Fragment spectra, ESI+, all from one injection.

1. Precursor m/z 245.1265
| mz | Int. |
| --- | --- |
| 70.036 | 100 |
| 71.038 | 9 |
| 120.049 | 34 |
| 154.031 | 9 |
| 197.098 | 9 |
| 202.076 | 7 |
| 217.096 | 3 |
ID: Best ion formula, uncertain: C14H17N2O2+. A better scan would help confirm this. Retention time: 1.3 min.

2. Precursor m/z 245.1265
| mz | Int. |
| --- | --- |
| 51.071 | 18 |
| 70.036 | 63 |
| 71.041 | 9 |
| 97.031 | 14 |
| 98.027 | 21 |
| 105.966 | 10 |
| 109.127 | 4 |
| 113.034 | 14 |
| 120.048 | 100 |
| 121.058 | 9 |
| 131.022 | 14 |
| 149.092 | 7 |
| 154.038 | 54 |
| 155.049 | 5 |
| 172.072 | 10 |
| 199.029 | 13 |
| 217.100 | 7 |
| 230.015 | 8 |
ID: Best ion formula, uncertain: C14H17N2O2+. A better scan would help confirm this. Much of the strong signal is not assigned to this ion. Retention time: 1.3 min.

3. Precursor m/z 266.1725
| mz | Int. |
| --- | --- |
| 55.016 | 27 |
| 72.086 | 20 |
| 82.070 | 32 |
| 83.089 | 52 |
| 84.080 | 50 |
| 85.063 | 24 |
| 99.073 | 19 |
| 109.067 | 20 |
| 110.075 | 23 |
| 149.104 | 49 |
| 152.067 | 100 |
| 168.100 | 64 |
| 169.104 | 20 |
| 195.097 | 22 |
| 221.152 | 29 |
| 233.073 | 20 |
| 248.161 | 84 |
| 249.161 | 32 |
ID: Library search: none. No confident formula. Losses from the precursor: H2O to 248.161, CH3NO to 221.152. Fragments with one fitting formula: 84.080 C5H10N+. Retention time: 1.4 min.

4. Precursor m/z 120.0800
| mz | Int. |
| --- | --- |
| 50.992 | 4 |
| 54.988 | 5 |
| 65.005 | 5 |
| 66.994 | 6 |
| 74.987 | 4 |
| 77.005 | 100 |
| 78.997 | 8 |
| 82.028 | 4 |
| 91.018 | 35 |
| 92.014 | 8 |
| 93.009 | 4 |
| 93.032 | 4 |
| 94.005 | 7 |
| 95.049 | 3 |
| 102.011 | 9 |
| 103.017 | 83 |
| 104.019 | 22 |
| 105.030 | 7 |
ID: Best ion formula, uncertain: C8H10N+. A better scan would help confirm this. Much of the strong signal is not assigned to this ion. Retention time: 1.4 min.

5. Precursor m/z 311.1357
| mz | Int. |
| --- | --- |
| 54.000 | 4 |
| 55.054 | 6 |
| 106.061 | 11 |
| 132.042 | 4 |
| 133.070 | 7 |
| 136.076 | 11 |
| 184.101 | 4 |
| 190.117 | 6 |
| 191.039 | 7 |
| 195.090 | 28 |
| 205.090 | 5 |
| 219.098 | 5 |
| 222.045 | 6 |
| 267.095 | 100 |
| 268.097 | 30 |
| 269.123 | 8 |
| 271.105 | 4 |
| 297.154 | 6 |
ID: Best ion formula, uncertain: C18H19N2O3+. A better scan would help confirm this. Much of the strong signal is not assigned to this ion. Retention time: 1.3 min.

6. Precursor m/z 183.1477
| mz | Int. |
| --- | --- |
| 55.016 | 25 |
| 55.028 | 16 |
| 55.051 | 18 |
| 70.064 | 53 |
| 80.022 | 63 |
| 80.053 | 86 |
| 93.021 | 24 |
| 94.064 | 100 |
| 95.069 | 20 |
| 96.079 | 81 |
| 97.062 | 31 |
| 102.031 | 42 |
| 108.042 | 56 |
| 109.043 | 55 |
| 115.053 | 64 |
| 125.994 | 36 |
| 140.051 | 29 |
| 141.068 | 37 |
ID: Ion formula C10H19N2O+; adduct and structure open. A better scan would help confirm this. Much of the strong signal is not assigned to this ion. Retention time: 1.3 min.

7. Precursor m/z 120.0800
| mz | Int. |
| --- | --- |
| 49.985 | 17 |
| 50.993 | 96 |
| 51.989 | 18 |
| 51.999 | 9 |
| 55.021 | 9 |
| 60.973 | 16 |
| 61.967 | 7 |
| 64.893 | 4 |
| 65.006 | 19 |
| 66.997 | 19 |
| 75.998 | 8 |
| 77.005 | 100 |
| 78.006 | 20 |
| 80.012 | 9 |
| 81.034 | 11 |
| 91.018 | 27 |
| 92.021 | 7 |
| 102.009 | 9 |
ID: Best ion formula, uncertain: C8H10N+. A better scan would help confirm this. Much of the strong signal is not assigned to this ion. Retention time: 1.4 min.

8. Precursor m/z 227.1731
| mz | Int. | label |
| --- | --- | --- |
| 83.049 | 3 | C5H7O+ |
| 86.097 | 33 | C5H12N+ |
| 87.099 | 5 |  |
| 95.082 | 2 |  |
| 98.094 | 2 |  |
| 98.973 | 2 |  |
| 114.092 | 7 | C6H12NO+ |
| 119.089 | 3 |  |
| 130.996 | 3 |  |
| 138.056 | 2 |  |
| 154.160 | 4 | C10H20N+ loss of C2H3NO2 |
| 155.110 | 4 |  |
| 155.951 | 2 |  |
| 182.152 | 18 | C11H20NO+ loss of CH3NO |
| 183.153 | 5 |  |
| 199.182 | 7 | C11H23N2O+ loss of CO |
| 202.121 | 2 |  |
| 227.174 | 100 | C12H23N2O2+ (precursor) |
ID: Ion formula C12H23N2O2+; adduct and structure open. Class: Carboxylic acids and derivatives. A better scan would help confirm this. Confidence 0.90. Retention time: 1.5 min.
Chance of each structure: Leucylleucine, CC(C)CC(N)C(=O)NC(CC(C)C)C(=O)O as [M+H-H2O]+ 0.21 | Cyclo(L-leucyl-leucyl), CC(C)CC1NC(=O)C(CC(C)C)NC1=O as [M+H]+ 0.05 | Cyclo-(Leu-Ile), CCC(C)C1N=C(O)C(CC(C)C)N=C1O as [M+H]+ 0.05 | none of these 0.69

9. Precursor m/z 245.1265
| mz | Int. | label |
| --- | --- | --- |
| 55.054 | 8 | C4H7+ |
| 70.065 | 13 | C4H8N+ |
| 71.067 | 3 |  |
| 72.081 | 45 | C4H10N+ |
| 91.054 | 9 | C7H7+ |
| 98.059 | 3 |  |
| 100.076 | 9 | C5H10NO+ |
| 113.033 | 10 |  |
| 120.080 | 100 | C8H10N+ |
| 121.082 | 14 |  |
| 148.073 | 2 |  |
| 154.075 | 3 |  |
| 156.091 | 3 |  |
| 174.090 | 2 |  |
| 174.126 | 42 |  |
| 175.127 | 3 |  |
| 202.122 | 7 |  |
| 219.147 | 9 |  |
ID: Best ion formula, uncertain: C12H18N2NaO2+. Confidence 0.51. Retention time: 1.4 min.

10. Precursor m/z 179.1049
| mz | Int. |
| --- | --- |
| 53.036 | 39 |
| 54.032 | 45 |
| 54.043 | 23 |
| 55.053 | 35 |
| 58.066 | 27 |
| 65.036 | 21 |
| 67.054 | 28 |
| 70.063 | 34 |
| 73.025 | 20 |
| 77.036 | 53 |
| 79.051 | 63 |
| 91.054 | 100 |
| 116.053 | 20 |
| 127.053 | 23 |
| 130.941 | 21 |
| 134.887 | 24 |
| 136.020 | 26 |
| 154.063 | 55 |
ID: Ion formula C11H15O2+; adduct and structure open. A better scan would help confirm this. Much of the strong signal is not assigned to this ion. Retention time: 1.4 min.

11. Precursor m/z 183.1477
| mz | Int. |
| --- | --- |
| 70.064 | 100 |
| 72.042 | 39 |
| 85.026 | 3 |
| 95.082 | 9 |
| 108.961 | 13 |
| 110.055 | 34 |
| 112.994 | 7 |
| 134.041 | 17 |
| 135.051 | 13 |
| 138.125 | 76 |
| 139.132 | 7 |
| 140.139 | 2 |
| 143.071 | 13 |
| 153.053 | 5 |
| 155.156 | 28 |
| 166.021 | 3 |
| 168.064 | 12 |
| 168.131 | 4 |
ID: Ion formula C10H19N2O+; adduct and structure open. A better scan would help confirm this. Much of the strong signal is not assigned to this ion. Retention time: 1.3 min.

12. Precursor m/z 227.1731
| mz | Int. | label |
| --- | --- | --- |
| 56.051 | 16 |  |
| 57.021 | 17 |  |
| 58.027 | 16 | C2H4NO+ |
| 69.071 | 55 | C5H9+ |
| 70.066 | 42 | C4H8N+ |
| 72.045 | 100 | C3H6NO+ |
| 80.047 | 13 |  |
| 84.044 | 28 | C4H6NO+ |
| 85.039 | 16 | C3H5N2O+ |
| 86.097 | 67 | C5H12N+ |
| 87.102 | 34 |  |
| 92.048 | 13 | C6H6N+ |
| 96.037 | 25 |  |
| 103.051 | 15 | C3H7N2O2+ |
| 113.031 | 14 |  |
| 114.090 | 18 | C6H12NO+ |
| 179.079 | 16 |  |
| 182.080 | 14 |  |
ID: C12H23N2O2+; most likely C12H22N2O2 as [M+H]+. No structure assigned. Confidence 0.70. Retention time: 1.5 min.

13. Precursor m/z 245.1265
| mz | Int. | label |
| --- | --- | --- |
| 55.054 | 45 | C4H7+ |
| 58.031 | 6 |  |
| 67.052 | 4 |  |
| 70.065 | 40 | C4H8N+ |
| 72.081 | 75 | C4H10N+ |
| 73.085 | 6 |  |
| 77.040 | 5 | C6H5+ |
| 78.047 | 5 |  |
| 85.039 | 27 | C3H5N2O+ |
| 91.054 | 23 | C7H7+ |
| 103.054 | 38 | C8H7+ |
| 105.068 | 23 | C8H9+ |
| 113.033 | 15 | C4H5N2O2+ |
| 117.072 | 6 |  |
| 118.063 | 7 | C8H8N+ |
| 120.081 | 100 | C8H10N+ |
| 128.054 | 5 |  |
| 154.073 | 6 |  |
ID: C14H17N2O2+; most likely C14H16N2O2 as [M+H]+. No structure assigned. Class: Carboxylic acids and derivatives. Confidence 0.86. Retention time: 1.4 min.

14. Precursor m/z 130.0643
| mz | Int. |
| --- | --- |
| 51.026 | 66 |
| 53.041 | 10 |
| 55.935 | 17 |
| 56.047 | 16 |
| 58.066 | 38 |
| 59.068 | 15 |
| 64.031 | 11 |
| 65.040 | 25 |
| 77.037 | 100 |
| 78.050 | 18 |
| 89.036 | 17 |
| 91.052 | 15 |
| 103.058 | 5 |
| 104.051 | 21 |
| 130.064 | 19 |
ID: Ion formula C9H8N+; adduct and structure open. A better scan would help confirm this. Much of the strong signal is not assigned to this ion. Retention time: 1.3 min.

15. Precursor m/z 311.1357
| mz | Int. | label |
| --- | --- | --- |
| 79.100 | 2 |  |
| 107.044 | 45 | C2H7N2O3+ |
| 120.078 | 82 |  |
| 136.073 | 26 |  |
| 146.060 | 28 | C9H8NO+ |
| 168.101 | 15 | C9H14NO2+ |
| 169.074 | 9 | C11H9N2+ |
| 195.090 | 34 | C13H11N2+ |
| 205.095 | 31 | C11H13N2O2+ |
| 211.055 | 2 |  |
| 222.118 | 13 |  |
| 227.992 | 14 |  |
| 265.131 | 22 | C17H17N2O+ loss of CH2O2 |
| 267.091 | 25 |  |
| 269.117 | 10 | C17H17O3+ loss of CH2N2 |
| 295.082 | 14 |  |
| 295.122 | 7 |  |
| 311.135 | 100 | C18H19N2O3+ (precursor) |
ID: Best ion formula, uncertain: C18H19N2O3+. A better scan would help confirm this. Confidence 0.71. Retention time: 1.3 min.
Chance of each structure for C18H18N2O3 [M+H]+: cyclo(L-Tyr-Phe), O=C1NC(Cc2ccc(O)cc2)C(=O)NC1Cc1ccccc1 0.20 | none of these 0.80

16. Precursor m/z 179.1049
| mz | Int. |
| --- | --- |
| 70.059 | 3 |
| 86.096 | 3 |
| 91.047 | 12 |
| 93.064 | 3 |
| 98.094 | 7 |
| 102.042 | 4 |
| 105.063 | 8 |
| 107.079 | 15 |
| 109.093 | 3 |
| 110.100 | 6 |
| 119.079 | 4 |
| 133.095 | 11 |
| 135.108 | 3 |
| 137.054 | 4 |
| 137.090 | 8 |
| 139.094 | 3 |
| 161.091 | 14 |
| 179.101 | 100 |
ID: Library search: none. No confident formula. Fragments with one fitting formula: 86.096 C5H12N+. Retention time: 1.4 min.

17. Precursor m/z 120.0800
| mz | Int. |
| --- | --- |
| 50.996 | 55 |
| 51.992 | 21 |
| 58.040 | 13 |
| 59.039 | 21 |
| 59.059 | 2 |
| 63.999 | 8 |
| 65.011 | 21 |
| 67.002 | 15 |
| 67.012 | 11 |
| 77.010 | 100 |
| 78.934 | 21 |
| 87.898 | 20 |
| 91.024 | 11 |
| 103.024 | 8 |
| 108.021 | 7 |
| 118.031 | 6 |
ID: Best ion formula, uncertain: C8H10N+. A better scan would help confirm this. Much of the strong signal is not assigned to this ion. Retention time: 1.3 min.

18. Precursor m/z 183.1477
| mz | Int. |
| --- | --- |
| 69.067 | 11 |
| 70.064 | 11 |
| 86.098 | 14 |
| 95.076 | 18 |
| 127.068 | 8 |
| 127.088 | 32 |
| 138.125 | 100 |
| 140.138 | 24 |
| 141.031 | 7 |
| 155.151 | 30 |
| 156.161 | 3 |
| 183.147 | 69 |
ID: Ion formula C10H19N2O+; adduct and structure open. A better scan would help confirm this. Much of the strong signal is not assigned to this ion. Retention time: 1.3 min.

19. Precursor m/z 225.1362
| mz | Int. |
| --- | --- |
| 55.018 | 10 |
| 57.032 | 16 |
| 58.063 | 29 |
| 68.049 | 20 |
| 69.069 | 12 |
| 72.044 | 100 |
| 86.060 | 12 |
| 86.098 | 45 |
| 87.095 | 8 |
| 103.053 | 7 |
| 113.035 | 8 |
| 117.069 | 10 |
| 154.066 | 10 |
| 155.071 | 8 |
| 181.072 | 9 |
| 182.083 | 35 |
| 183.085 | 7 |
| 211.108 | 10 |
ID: Ion formula C15H17N2+; adduct and structure open. A better scan would help confirm this. Much of the strong signal is not assigned to this ion. Retention time: 1.5 min.

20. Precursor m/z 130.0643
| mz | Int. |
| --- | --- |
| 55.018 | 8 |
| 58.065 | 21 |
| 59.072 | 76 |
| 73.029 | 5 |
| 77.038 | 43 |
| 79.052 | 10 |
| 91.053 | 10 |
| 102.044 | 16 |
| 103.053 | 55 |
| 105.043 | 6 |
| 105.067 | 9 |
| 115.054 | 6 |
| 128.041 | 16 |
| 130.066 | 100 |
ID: Ion formula C9H8N+; adduct and structure open. Retention time: 1.3 min.

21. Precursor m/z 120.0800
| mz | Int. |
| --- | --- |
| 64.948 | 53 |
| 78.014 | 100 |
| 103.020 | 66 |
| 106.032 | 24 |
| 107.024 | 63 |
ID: Best ion formula, uncertain: C8H10N+. Retention time: 1.3 min.

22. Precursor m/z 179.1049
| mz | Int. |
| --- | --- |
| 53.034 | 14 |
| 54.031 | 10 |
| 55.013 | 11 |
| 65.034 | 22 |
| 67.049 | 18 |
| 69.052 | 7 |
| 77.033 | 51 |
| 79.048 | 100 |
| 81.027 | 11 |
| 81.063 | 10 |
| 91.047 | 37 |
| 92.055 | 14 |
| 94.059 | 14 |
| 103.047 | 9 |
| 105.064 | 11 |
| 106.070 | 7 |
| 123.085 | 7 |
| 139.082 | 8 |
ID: Ion formula C11H15O2+; adduct and structure open. A better scan would help confirm this. Much of the strong signal is not assigned to this ion. Retention time: 1.4 min.

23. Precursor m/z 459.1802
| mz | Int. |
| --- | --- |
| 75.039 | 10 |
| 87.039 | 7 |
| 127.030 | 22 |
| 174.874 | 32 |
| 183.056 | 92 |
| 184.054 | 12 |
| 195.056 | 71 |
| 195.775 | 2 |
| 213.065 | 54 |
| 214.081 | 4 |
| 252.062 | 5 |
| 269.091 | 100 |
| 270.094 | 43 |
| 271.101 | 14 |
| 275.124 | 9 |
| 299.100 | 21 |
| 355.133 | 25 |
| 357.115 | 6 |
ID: Ion formula C19H32NaO11+; adduct and structure open. A better scan would help confirm this. Much of the strong signal is not assigned to this ion. Retention time: 1.4 min.

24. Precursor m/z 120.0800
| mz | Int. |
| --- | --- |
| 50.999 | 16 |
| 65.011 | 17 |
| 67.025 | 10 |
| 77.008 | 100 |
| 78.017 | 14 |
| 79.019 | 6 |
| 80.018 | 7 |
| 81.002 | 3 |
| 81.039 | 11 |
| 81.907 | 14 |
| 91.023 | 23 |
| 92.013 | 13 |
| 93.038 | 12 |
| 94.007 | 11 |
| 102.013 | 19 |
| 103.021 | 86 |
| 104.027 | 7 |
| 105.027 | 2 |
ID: Best ion formula, uncertain: C8H10N+. Much of the strong signal is not assigned to this ion. Retention time: 1.3 min.

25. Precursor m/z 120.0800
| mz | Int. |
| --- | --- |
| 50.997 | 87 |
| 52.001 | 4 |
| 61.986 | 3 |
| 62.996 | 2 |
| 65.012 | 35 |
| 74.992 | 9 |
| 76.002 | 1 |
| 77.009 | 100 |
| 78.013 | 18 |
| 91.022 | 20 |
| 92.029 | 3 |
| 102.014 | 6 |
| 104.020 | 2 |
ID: Best ion formula, uncertain: C8H10N+. A better scan would help confirm this. Much of the strong signal is not assigned to this ion. Retention time: 1.3 min.

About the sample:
Sample origin: Antarctic bacteria
Instrument: Agilent QTOF
Study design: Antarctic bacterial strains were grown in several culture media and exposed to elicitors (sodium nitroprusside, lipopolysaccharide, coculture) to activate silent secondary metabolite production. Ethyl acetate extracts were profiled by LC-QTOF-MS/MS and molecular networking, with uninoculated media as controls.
Medium: CGA
Treatment: untreated control
Project: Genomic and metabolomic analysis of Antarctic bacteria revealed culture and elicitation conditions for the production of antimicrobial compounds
